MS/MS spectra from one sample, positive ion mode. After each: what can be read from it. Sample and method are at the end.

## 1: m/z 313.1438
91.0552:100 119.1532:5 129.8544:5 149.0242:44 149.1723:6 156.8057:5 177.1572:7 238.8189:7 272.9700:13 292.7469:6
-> Low-mass fragments fit 91.0552 C7H7+. Formula: undetermined. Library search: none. Elutes at 43.0 min.

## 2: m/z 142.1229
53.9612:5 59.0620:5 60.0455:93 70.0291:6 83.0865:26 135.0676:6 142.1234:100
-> Low-mass fragments fit 83.0865 C6H11+, 70.0291 C3H4NO+. Formula: undetermined. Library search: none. Elutes at 42.9 min.

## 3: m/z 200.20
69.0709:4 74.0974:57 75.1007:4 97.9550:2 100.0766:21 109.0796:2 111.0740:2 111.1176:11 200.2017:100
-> Low-mass fragments fit 111.1176 C8H15+, 100.0766 C5H10NO+, 74.0974 C4H12N+. Formula: undetermined. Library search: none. Elutes at 43.0 min.

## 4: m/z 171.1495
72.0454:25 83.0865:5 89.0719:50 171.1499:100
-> Low-mass fragments fit 89.0719 C3H9N2O+, 83.0865 C6H11+, 72.0454 C3H6NO+. Formula: undetermined. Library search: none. Elutes at 43.0 min.

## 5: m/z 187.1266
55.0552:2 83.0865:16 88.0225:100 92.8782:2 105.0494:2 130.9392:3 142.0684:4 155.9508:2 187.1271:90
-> Low-mass fragments fit 83.0865 C6H11+. Formula: undetermined. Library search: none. Elutes at 42.9 min.

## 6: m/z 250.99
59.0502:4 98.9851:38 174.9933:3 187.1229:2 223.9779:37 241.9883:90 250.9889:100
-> Likely inorganic or metal-containing ion. Confidence 0.80. Elutes at 42.8 min.

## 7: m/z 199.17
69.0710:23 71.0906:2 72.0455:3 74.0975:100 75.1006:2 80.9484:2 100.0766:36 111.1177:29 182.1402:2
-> Low-mass fragments fit 111.1177 C8H15+. Formula: undetermined. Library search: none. Elutes at 42.6 min.

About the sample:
Sample origin: Cellulomonas_sp
Mass spectrometer: Q Exactive
Preparation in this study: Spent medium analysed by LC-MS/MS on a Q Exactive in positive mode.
Material: spent medium
Strain: URHD0024
Treatment: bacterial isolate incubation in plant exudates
Method: Q Exactive, positive mode, LC-MS/MS
Dataset: Avena isolates exudates uptake
